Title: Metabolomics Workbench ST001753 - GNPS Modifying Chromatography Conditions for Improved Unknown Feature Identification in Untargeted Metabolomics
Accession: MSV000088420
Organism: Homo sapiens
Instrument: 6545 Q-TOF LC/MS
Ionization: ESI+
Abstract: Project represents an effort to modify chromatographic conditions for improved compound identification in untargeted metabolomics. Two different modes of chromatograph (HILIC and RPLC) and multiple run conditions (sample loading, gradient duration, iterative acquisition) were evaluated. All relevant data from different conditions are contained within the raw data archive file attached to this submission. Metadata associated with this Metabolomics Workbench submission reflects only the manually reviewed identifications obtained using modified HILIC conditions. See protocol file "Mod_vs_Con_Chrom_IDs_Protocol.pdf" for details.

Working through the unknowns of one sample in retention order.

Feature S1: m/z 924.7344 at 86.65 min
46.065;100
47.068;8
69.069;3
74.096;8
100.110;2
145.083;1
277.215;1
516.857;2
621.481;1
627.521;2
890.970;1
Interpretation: Small ions: 74.096 C4H12N+, 46.065 C2H8N+.

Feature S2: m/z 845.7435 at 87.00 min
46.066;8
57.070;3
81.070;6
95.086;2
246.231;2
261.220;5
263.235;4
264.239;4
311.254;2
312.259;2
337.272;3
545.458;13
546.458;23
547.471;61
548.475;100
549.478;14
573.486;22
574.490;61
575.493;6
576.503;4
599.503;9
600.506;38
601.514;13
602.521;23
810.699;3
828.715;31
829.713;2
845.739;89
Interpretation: Losses from the precursor: NH3 to 828.715. Best ion formula, uncertain: C53H98NO6+. The selected precursor is its M+1 isotope peak.

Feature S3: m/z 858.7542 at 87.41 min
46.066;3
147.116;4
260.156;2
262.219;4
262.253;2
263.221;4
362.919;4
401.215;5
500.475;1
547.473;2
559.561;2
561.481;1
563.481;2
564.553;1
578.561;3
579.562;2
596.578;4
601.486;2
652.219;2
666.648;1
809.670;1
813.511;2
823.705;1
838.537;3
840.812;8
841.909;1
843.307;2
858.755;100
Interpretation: Assigned ions: 547.473 C35H63O4+, 263.221 C14H31O4+, 262.253 C18H32N+, 147.116 C11H15+. Best ion formula, uncertain: C54H100NO6+.

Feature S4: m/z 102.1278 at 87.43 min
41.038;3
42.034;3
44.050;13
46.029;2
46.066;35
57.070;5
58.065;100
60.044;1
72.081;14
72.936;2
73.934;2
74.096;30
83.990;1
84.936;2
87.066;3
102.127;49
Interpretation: Losses from the precursor: C2H4 to 74.096, C4H8 to 46.066. [M+H]+ of C6H15N; a weak lead is Triethylamine, CCN(CC)CC or something close to it.
Possible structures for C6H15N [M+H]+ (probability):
Triethylamine, CCN(CC)CC (0.48)
none of these (0.52)

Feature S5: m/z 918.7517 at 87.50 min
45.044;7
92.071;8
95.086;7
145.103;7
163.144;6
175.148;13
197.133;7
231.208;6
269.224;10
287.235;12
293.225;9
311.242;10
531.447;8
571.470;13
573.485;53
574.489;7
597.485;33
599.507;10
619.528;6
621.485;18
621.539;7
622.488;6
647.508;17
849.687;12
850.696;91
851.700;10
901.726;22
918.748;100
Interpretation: Losses from the precursor: NH3 to 901.726. Assigned ions: 597.485 C39H65O4+, 573.485 C37H65O4+. Composition C59H100NO6+; not identified further. Class: Glycerolipids.

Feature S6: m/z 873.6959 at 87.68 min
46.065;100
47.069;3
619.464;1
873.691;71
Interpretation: Composition C55H94NaO6+; not identified further. Another ion of the same compound would help confirm this. Some main peaks are unassigned, so the spectrum may be mixed.

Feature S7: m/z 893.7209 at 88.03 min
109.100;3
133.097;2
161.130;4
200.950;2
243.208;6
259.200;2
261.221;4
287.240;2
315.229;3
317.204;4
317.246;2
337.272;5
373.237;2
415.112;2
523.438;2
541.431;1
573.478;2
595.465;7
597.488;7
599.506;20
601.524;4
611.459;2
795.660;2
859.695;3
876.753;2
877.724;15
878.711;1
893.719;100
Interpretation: Small ions: 133.097 C5H13N2O2+.

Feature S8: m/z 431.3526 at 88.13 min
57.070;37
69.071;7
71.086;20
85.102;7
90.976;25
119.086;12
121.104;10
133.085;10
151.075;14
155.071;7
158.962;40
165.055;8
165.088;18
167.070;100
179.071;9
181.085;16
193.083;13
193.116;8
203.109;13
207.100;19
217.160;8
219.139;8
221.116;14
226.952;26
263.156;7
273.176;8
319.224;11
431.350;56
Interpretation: Best ion formula, uncertain: C28H47O3+.
Possible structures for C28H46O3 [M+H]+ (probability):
CC(=CCC1=C(O)C(C)=C(C)C(=O)C1=O)CCCC(C)CCCC(C)CCCC(C)C (0.14)
CC1=C(C)C2=C(CCC(C)(CCCC(C)CCCC(C)CCCC(C)C)O2)C(=O)C1=O (0.14)
COC1=C(CC=C(C)CCCC(C)CCCC(C)CCCC(C)C)C(=O)C(C)=CC1=O (0.04)
none of these (0.68)

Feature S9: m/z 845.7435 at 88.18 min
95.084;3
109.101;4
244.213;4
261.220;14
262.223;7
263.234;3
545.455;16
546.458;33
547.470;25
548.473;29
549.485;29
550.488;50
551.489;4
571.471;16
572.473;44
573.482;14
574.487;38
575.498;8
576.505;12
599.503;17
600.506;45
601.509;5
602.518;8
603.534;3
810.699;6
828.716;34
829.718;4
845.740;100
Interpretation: Losses from the precursor: NH3 to 828.716. Small ions: 109.101 C8H13+.

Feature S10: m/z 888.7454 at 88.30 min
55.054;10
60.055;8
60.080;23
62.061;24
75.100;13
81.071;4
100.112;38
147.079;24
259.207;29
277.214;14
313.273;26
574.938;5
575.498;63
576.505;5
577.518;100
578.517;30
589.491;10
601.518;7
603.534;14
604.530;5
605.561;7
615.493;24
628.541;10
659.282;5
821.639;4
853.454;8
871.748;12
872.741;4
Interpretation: Small ions: 100.112 C6H14N+, 60.080 C3H10N+, 55.054 C4H7+.

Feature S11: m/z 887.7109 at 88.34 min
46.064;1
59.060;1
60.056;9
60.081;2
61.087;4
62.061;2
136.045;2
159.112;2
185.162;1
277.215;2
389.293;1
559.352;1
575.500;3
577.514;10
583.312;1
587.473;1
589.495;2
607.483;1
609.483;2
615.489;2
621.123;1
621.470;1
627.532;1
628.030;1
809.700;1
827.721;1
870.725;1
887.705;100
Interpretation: Small ions: 62.061 C2H8NO+, 60.081 C3H10N+, 59.060 C2H7N2+, 46.064 C2H8N+.

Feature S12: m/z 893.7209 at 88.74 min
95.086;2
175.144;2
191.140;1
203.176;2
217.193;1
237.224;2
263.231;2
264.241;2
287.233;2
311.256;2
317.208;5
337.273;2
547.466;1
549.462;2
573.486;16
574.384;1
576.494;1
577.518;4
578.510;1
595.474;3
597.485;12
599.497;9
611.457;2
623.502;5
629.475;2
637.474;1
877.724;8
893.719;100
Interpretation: Small ions: 95.086 C7H11+.

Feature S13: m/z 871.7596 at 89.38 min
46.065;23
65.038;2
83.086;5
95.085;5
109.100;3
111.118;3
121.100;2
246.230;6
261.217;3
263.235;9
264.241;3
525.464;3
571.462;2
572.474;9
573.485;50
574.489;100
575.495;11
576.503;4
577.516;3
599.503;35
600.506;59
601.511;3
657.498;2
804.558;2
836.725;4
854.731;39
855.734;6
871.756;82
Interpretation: Losses from the precursor: NH3 to 854.731. Composition C55H100NO6+; not identified further. The selected precursor is its M+1 isotope peak.

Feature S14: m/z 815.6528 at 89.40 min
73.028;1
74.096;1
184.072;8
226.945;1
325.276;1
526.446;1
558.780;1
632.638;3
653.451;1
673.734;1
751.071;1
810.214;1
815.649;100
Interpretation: Small ions: 74.096 C4H12N+, 73.028 C3H5O2+.

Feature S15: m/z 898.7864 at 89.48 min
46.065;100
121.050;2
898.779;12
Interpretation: Best ion formula, uncertain: C57H104NO6+.
